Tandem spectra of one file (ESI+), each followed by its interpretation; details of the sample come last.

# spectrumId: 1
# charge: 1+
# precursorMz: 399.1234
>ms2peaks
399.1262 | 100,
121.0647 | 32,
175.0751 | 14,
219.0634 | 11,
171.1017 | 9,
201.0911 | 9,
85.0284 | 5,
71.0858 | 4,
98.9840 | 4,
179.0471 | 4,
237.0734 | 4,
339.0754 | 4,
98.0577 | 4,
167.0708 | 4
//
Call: Small ions: 85.0284 C4H5O2+, 71.0858 C5H11+. Formula: undetermined. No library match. tR 1.3 min.

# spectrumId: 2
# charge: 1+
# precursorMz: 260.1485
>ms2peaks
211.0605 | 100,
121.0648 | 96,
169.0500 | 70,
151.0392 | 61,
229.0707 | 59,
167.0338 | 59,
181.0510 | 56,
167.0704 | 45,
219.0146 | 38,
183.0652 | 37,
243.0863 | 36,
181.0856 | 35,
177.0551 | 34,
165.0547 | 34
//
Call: Ion formula probably C12H22NO5+. This scan alone may not settle the call. Some main peaks are unassigned, so the spectrum may be mixed. tR 1.3 min.

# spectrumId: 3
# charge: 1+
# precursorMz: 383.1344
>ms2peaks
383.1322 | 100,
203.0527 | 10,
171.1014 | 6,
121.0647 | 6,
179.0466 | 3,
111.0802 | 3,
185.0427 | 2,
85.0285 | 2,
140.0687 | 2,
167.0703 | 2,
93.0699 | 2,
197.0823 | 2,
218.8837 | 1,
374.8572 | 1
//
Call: Small ions: 93.0699 C7H9+, 85.0285 C4H5O2+. Formula: undetermined. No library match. tR 1.3 min.

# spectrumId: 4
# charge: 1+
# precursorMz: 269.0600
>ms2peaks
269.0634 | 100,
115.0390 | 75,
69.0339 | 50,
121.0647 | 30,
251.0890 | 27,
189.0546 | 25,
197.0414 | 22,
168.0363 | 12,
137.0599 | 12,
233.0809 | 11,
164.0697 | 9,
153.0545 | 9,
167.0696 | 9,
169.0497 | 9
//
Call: Small ions: 115.0390 C5H7O3+, 69.0339 C4H5O+. Formula candidates: C11H13N2O4S+ 0.10. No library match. tR 1.3 min.

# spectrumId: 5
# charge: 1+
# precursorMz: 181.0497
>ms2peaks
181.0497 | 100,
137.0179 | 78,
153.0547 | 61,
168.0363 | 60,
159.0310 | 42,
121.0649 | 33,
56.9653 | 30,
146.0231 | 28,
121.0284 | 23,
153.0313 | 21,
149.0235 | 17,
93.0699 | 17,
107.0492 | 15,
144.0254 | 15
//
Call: Ion formula probably C9H9O4+. tR 1.4 min.

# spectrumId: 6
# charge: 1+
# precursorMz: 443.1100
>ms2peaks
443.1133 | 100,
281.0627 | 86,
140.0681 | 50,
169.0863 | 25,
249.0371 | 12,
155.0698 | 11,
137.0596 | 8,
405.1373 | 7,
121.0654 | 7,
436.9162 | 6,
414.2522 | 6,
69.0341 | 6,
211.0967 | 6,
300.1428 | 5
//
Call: Small ions: 121.0654 C8H9O+, 69.0341 C4H5O+. Formula: undetermined. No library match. tR 1.4 min.

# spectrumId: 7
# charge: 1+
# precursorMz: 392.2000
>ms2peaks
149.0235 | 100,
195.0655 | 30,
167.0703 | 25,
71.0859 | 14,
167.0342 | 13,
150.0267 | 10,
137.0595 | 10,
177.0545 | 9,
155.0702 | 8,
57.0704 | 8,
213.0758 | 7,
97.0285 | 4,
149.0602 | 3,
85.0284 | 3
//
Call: Small ions: 71.0859 C5H11+, 57.0704 C4H9+. Formula: undetermined. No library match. tR 1.4 min.

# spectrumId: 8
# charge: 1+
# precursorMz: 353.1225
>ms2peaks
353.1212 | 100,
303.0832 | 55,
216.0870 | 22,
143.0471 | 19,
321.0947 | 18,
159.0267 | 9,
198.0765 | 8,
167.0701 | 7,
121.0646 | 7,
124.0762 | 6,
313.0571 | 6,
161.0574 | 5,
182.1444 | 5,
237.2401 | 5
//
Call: Small ions: 124.0762 C7H10NO+. Formula: undetermined. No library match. tR 1.4 min.

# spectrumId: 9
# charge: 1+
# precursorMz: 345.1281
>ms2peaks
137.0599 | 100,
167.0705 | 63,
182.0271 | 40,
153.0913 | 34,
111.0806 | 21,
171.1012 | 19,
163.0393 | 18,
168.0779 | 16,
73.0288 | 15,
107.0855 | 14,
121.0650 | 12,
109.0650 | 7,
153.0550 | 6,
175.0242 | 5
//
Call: Small ions: 153.0550 C8H9O3+, 121.0650 C8H9O+, 107.0855 C8H11+, 73.0288 C3H5O2+. Formula: undetermined. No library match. tR 1.4 min.

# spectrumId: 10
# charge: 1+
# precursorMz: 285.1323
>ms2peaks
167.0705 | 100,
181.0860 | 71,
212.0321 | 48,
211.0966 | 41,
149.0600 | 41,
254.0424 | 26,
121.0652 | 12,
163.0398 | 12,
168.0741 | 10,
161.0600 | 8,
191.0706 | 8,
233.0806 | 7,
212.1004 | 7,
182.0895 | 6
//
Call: Ion C14H21O6+, likely [M+H]+ of C14H20O6; structure open. Confidence 0.74. tR 1.4 min.
Peak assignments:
- m/z 233.0806 C13H13O4+
- m/z 211.0966 C11H15O4+
- m/z 191.0706 C11H11O3+
- m/z 181.0860 C10H13O3+
- m/z 167.0705 C9H11O3+
- m/z 149.0600 C9H9O2+
- m/z 121.0652 C8H9O+

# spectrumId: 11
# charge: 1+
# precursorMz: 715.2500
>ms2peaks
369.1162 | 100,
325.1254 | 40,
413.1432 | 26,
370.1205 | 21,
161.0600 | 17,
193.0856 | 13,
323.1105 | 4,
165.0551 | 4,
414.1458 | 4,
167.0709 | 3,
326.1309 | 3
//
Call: Formula candidates: C41H40NaO10+ 0.27; C38H39N2O12+ 0.09. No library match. tR 1.4 min.

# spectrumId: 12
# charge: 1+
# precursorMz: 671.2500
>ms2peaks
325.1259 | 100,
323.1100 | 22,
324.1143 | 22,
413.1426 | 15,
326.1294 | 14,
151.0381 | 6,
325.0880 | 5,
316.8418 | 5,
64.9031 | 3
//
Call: Formula candidates: C26H43N2O18+ 0.39; C29H44NaO16+ 0.13. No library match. tR 1.4 min.

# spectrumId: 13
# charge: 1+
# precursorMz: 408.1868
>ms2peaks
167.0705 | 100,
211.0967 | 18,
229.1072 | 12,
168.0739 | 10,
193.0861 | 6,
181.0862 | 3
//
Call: Tentatively COc1cc(CC(O)CO)cc(OC)c1OC1OC(CO)C(O)C(O)C1O or a related isomer (C17H26O10, [M+NH4]+). Confidence 0.53. tR 1.4 min.
Candidates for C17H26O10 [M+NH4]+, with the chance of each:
- COc1cc(CC(O)CO)cc(OC)c1OC1OC(CO)C(O)C(O)C1O (53%)
- Todatriol glucoside, COc1cc(CC(O)COC2OC(CO)C(O)C(O)C2O)cc(O)c1OC (10%)
- COc1cc(CC(O)COC2OC(CO)C(O)C(O)C2O)cc(OC)c1O (6%)
- none of these (31%)
Peak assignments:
- m/z 229.1072 C11H17O5+
- m/z 211.0967 C11H15O4+
- m/z 193.0861 C11H13O3+
- m/z 167.0705 C9H11O3+

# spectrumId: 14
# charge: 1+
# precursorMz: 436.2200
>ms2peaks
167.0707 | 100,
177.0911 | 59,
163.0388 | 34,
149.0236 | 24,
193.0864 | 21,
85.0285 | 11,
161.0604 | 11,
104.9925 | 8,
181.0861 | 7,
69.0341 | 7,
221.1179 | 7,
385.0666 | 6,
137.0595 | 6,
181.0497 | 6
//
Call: Small ions: 85.0285 C4H5O2+, 69.0341 C4H5O+. Formula: undetermined. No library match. tR 1.5 min.

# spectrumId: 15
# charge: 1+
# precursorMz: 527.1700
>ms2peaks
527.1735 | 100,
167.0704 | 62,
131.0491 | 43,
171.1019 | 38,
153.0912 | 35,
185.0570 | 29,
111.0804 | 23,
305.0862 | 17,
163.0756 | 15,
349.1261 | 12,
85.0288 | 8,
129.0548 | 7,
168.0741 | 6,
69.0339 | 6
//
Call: Small ions: 85.0288 C4H5O2+, 69.0339 C4H5O+. Formula: undetermined. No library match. tR 1.5 min.

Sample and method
Mass spectrometer: Q Exactive
Material: bedding
Run type: medium control
Data set: ONR RatStudy
Repository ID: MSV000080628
